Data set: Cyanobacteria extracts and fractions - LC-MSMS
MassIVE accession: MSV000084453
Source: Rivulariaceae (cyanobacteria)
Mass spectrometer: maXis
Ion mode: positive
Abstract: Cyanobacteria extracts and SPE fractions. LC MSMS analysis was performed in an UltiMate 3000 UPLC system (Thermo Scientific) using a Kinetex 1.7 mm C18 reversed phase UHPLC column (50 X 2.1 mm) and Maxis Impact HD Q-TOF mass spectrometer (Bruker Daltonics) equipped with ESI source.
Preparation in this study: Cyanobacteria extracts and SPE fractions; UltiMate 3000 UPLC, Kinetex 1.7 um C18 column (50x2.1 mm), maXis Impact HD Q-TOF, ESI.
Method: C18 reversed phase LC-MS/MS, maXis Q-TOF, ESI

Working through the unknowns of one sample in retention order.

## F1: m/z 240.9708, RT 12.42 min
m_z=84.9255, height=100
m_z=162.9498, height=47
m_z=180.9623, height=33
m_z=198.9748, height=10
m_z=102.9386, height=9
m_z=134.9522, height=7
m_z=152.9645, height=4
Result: Likely inorganic or metal-containing ion.

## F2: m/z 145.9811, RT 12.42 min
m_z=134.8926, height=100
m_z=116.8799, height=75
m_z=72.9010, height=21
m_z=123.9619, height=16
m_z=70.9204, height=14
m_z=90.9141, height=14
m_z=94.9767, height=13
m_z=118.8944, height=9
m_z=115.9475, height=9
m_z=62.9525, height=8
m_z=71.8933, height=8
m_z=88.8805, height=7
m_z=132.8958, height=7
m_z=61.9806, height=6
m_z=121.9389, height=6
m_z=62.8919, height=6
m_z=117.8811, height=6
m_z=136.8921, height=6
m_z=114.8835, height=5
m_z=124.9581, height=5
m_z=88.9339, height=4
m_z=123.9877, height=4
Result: Likely inorganic or metal-containing ion.

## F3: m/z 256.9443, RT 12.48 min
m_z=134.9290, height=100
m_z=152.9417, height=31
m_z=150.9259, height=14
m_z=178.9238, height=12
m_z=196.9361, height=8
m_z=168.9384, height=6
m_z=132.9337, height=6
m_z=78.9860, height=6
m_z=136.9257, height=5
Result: Likely inorganic or metal-containing ion.

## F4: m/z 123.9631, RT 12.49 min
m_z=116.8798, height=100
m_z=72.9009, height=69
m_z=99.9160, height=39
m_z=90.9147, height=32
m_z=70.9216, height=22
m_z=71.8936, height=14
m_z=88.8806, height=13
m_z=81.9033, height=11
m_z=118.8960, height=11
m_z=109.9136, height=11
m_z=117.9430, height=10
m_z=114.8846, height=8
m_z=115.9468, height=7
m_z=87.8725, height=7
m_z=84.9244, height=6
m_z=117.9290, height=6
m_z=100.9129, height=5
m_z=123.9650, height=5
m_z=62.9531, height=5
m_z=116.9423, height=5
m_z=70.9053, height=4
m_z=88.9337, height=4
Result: Likely inorganic or metal-containing ion.
